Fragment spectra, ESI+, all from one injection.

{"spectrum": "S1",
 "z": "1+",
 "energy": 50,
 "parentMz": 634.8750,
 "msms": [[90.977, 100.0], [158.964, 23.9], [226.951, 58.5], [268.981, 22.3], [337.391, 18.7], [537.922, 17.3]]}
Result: Reads as inorganic or metal-containing ion. Confidence 0.80. Elutes at 520 s.

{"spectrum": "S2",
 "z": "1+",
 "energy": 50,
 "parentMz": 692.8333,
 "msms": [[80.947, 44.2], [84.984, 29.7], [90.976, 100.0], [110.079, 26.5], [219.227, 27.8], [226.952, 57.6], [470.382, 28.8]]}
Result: Reads as inorganic or metal-containing ion. Confidence 0.80. Elutes at 520 s.

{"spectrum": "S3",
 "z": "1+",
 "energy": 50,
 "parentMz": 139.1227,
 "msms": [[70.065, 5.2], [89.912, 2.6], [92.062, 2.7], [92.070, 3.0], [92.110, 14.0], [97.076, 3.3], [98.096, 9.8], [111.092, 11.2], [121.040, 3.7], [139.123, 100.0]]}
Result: Ion formula C8H15N2+; adduct and structure open. Confidence 0.99. Elutes at 520 s.
Peaks:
  139.123 precursor
  111.092 C6H11N2+ loss of C2H4
  98.096 C6H12N+ loss of C2H3N
  97.076 C5H9N2+ loss of C3H6
  92.062 C7H8+•
  70.065 C4H8N+ loss of C4H7N

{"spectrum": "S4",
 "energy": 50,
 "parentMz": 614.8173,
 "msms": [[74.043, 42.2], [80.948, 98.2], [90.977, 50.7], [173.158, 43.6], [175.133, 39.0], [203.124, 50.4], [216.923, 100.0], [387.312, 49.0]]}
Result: Reads as inorganic or metal-containing ion. This scan alone may not settle the call. Confidence 0.78. Elutes at 520 s.

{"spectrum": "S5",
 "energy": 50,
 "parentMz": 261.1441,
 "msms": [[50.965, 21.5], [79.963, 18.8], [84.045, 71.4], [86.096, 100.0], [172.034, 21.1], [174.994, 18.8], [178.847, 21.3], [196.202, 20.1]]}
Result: Ion C11H21N2O5+, likely [M+H]+ of C11H20N2O5; structure open. Likely class: Carboxylic acids and derivatives. Confidence 0.74. The spectrum may be mixed. Elutes at 520 s.
Candidates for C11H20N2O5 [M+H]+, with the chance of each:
  0.12 gamma-Glu-Ile, CCC(C)C(NC(=O)CCC(N)C(=O)O)C(=O)O
  0.05 gamma-Glutamylleucine, CC(C)CC(NC(=O)CCC(N)C(=O)O)C(=O)O
  0.03 Glu-Leu, CC(C)CC(NC(=O)C(N)CCC(=O)O)C(=O)O
  0.80 other
Peaks:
  86.096 C5H12N+ loss of C6H9NO5
  84.045 C4H6NO+ loss of C7H15NO4

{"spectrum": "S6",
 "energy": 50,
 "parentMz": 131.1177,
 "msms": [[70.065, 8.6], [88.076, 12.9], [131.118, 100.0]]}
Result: Ion C6H15N2O+, likely [M+H]+ of C6H14N2O; structure open. Confidence 0.88. Elutes at 520 s.
Candidates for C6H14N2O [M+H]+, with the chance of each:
  0.13 1-Piperazineethanol, OCCN1CCNCC1
  0.87 other
Peaks:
  131.118 precursor
  88.076 C4H10NO+ loss of C2H5N
  70.065 C4H8N+ loss of C2H7NO

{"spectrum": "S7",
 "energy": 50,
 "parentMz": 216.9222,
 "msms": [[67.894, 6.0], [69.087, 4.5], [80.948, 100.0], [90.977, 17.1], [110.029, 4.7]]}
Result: Reads as inorganic or metal-containing ion. Confidence 0.65. Elutes at 521 s.

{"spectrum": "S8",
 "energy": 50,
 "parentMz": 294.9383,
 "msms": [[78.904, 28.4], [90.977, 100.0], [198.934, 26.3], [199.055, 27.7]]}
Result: Reads as inorganic or metal-containing ion. Confidence 0.65. Elutes at 521 s.

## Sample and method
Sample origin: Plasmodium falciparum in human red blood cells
MS platform: Thermo Orbitrap Exploris 240
Strain: PfD7-GFP
Health: infected
Material: red blood cells
Treatment: vehicle (DMSO)
Time: 8 h
Run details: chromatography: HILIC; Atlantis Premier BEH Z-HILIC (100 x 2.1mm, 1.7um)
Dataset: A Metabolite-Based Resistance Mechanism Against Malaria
